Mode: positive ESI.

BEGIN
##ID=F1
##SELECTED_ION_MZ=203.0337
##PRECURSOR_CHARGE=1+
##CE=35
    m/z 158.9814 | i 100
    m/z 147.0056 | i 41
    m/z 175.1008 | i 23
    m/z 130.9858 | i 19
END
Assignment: Best ion formula, uncertain: C11H7O4+. This scan alone may not settle the call. Some main peaks are unassigned, so the spectrum may be mixed. Observed at 87.0 min.

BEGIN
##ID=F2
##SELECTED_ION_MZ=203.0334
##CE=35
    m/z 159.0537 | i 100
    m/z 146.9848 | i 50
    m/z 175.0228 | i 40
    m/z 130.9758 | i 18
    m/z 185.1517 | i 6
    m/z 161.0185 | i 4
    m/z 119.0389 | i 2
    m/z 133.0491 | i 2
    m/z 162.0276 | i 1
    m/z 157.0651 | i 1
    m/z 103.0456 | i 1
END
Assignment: Reads as inorganic or metal-containing ion. This scan alone may not settle the call. Observed at 88.4 min.

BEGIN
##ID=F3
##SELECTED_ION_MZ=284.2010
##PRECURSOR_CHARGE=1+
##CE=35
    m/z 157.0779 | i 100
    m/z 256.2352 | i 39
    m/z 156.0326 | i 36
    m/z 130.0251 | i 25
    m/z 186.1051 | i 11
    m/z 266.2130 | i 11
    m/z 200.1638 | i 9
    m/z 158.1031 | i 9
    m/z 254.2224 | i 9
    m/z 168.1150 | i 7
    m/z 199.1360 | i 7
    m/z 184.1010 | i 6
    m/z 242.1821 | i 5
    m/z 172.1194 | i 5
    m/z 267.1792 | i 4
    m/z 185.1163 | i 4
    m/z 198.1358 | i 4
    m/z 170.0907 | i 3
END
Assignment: Best ion formula, uncertain: C19H26NO+. This scan alone may not settle the call. Some main peaks are unassigned, so the spectrum may be mixed. Observed at 88.4 min.

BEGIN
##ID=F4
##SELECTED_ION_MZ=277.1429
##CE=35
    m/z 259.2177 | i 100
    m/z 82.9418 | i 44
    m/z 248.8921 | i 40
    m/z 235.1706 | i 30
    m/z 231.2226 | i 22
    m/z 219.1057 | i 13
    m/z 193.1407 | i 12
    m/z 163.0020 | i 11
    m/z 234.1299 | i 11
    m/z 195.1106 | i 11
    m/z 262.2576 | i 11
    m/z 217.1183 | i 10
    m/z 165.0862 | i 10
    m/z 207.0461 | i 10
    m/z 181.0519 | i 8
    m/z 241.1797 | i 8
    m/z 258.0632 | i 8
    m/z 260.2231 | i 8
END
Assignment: Best ion formula, uncertain: C16H21O4+. This spectrum alone may not be enough to confirm it. Some main peaks are unassigned, so the spectrum may be mixed. Observed at 88.6 min.

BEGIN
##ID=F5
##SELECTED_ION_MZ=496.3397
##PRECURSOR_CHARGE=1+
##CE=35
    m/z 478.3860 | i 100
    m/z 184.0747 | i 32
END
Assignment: Best ion formula, uncertain: C24H51NO7P+. This scan alone may not settle the call. Some main peaks are unassigned, so the spectrum may be mixed. Observed at 88.9 min.

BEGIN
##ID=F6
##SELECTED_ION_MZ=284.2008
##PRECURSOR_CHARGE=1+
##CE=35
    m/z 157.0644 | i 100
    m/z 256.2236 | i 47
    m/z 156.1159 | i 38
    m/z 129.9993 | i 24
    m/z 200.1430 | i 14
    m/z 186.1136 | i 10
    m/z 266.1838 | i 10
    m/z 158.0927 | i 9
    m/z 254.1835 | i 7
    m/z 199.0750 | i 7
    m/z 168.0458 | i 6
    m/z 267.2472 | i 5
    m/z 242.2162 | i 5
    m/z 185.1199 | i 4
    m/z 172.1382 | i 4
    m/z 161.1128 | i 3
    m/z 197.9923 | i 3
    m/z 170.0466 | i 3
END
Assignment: Best ion formula, uncertain: C19H26NO+. Some main peaks are unassigned, so the spectrum may be mixed. Observed at 89.0 min.

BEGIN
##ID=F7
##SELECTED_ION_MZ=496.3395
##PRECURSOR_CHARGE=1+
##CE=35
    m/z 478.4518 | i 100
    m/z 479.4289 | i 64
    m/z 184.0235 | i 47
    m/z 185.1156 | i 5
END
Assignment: Best ion formula, uncertain: C24H51NO7P+. Some main peaks are unassigned, so the spectrum may be mixed. Observed at 89.2 min.

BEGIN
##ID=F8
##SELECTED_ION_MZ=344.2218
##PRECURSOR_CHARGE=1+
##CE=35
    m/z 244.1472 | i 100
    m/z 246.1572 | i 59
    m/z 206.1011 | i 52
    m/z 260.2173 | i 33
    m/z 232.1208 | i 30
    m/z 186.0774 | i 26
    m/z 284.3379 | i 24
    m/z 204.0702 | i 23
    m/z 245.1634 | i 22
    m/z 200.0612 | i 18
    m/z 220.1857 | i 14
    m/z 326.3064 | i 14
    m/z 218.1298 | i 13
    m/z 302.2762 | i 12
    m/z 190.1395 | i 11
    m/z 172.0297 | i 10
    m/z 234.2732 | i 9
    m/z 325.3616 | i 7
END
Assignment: Best ion formula, uncertain: C21H30NO3+. Some main peaks are unassigned, so the spectrum may be mixed. Observed at 89.2 min.

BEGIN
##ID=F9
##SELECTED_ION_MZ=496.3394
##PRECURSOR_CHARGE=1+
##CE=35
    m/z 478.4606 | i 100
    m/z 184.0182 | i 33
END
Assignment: Best ion formula, uncertain: C24H51NO7P+. This scan alone may not settle the call. Some main peaks are unassigned, so the spectrum may be mixed. Observed at 89.3 min.

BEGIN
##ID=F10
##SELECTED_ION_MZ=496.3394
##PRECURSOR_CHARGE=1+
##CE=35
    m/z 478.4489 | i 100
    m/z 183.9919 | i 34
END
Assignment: Best ion formula, uncertain: C24H51NO7P+. This scan alone may not settle the call. Some main peaks are unassigned, so the spectrum may be mixed. Observed at 89.4 min.

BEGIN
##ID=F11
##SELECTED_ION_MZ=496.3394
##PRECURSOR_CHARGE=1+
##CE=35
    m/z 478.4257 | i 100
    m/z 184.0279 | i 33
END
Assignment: Best ion formula, uncertain: C24H51NO7P+. This scan alone may not settle the call. Some main peaks are unassigned, so the spectrum may be mixed. Observed at 89.5 min.

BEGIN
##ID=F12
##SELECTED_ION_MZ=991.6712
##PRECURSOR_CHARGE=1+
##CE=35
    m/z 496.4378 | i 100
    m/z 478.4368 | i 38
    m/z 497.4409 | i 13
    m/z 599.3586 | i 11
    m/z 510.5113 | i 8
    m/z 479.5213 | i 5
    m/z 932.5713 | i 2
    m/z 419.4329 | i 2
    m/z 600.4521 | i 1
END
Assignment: Tentatively the lipid LPC 16:0 (C24H50NO7P, [2M+H]+). This ion alone may not settle the call. Observed at 89.5 min.
Peak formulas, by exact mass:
599.3586: C27H57N2O8P2+
496.4378: C30H58NO4+
478.4368: C27H61NO3P+

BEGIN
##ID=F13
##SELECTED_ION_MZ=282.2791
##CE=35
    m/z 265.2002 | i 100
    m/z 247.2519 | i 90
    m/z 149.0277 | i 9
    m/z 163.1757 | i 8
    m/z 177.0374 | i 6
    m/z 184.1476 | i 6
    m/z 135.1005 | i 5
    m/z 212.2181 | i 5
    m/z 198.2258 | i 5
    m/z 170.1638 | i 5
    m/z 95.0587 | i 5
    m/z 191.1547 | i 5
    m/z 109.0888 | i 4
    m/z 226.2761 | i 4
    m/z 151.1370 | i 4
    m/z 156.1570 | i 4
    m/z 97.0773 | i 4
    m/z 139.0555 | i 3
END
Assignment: Best ion formula, uncertain: C18H36NO+. Some main peaks are unassigned, so the spectrum may be mixed. Observed at 89.5 min.

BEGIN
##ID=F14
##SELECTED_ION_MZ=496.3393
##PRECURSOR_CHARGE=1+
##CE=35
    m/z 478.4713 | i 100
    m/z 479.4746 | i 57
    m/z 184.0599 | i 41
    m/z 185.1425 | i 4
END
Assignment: Best ion formula, uncertain: C24H51NO7P+. This scan alone may not settle the call. Some main peaks are unassigned, so the spectrum may be mixed. Observed at 89.6 min.

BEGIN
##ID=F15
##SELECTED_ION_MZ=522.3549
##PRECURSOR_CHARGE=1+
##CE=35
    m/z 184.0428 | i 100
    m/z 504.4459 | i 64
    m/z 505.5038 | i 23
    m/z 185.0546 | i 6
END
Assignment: Best ion formula, uncertain: C26H53NO7P+. This scan alone may not settle the call. Observed at 89.8 min.

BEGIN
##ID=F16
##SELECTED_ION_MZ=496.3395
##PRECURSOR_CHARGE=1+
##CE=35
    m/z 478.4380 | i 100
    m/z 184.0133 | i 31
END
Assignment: Best ion formula, uncertain: C24H51NO7P+. This scan alone may not settle the call. Some main peaks are unassigned, so the spectrum may be mixed. Observed at 89.9 min.

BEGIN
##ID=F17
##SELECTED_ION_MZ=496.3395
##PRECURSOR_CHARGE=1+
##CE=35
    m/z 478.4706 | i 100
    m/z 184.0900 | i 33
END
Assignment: Best ion formula, uncertain: C24H51NO7P+. This scan alone may not settle the call. Some main peaks are unassigned, so the spectrum may be mixed. Observed at 90.0 min.

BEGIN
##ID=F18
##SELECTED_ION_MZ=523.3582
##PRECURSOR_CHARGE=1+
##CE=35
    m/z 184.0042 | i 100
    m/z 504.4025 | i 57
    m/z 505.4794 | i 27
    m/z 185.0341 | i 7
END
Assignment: Best ion formula, uncertain: C26H53NO7P+. The selected precursor is its M+1 isotope peak. Observed at 90.0 min.

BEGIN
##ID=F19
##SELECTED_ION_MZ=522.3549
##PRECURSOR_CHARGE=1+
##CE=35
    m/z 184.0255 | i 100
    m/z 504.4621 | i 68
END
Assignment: Best ion formula, uncertain: C26H53NO7P+. This scan alone may not settle the call. Observed at 90.3 min.

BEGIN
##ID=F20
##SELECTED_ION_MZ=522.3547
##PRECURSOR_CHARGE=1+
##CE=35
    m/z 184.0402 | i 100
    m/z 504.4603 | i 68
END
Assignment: Best ion formula, uncertain: C26H53NO7P+. This scan alone may not settle the call. Observed at 90.3 min.

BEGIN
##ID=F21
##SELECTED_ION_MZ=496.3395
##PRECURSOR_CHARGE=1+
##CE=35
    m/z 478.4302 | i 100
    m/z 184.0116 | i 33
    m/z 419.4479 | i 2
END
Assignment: Best ion formula, uncertain: C24H51NO7P+. This scan alone may not settle the call. Some main peaks are unassigned, so the spectrum may be mixed. Observed at 90.3 min.

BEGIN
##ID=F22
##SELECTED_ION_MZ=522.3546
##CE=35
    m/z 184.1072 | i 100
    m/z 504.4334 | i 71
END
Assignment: Best ion formula, uncertain: C26H53NO7P+. This scan alone may not settle the call. Some main peaks are unassigned, so the spectrum may be mixed. Observed at 90.4 min.

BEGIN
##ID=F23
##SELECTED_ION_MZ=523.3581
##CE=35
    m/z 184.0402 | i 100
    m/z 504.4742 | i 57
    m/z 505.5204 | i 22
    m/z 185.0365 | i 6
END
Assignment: Best ion formula, uncertain: C26H53NO7P+. The selected precursor is its M+1 isotope peak. Observed at 90.4 min.

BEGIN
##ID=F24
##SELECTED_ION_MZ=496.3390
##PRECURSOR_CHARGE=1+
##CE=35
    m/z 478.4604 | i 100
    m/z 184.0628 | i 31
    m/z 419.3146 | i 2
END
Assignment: Best ion formula, uncertain: C24H51NO7P+. This scan alone may not settle the call. Some main peaks are unassigned, so the spectrum may be mixed. Observed at 90.4 min.

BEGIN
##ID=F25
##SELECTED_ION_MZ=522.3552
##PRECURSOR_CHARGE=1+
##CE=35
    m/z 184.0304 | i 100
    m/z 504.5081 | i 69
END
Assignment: Best ion formula, uncertain: C26H53NO7P+. Class: Glycerophospholipids. Observed at 90.8 min.

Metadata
Listed for the study as a whole: Petroselinum crispum, blank sample
Instrument: LTQ-FT (Thermo Fisher Scientific)
Sample metadata: organism: Petroselinum crispum; treatment: cultivation shelf grown, 34S labeled; cultivar: Paramount; tissue: root
Project: LC-MS analysis of parsley
